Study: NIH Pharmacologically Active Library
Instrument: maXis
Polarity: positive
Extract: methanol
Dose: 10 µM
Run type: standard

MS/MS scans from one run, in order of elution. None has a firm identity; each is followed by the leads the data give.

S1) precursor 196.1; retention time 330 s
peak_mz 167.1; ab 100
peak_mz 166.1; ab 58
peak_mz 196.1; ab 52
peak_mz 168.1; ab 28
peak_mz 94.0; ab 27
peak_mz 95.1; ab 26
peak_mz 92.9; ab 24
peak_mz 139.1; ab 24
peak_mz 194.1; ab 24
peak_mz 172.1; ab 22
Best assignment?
Likely formula C12H9N3 ([M+H]+, ion C12H10N3+).

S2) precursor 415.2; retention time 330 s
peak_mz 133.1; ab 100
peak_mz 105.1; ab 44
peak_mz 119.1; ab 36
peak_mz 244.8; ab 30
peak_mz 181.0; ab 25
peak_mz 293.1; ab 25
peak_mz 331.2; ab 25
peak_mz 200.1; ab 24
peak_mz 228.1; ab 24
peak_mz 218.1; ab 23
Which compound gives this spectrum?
Best ion formula, uncertain: C24H31O6+.

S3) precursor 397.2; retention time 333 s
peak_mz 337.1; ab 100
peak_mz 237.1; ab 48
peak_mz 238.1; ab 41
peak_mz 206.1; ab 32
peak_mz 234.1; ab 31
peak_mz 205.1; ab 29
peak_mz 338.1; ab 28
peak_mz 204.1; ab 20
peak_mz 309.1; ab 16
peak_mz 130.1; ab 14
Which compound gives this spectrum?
[M+H]+ of C25H20N2O3, probably COC(=O)C(NC(=O)c1cc(-c2ccccc2)nc2ccccc12)c1ccccc1. Class: Quinolines and derivatives. Estimated probability 0.83.
Possible structures for C25H20N2O3 [M+H]+ (probability): COC(=O)C(NC(=O)c1cc(-c2ccccc2)nc2ccccc12)c1ccccc1: 83%; other: 17%
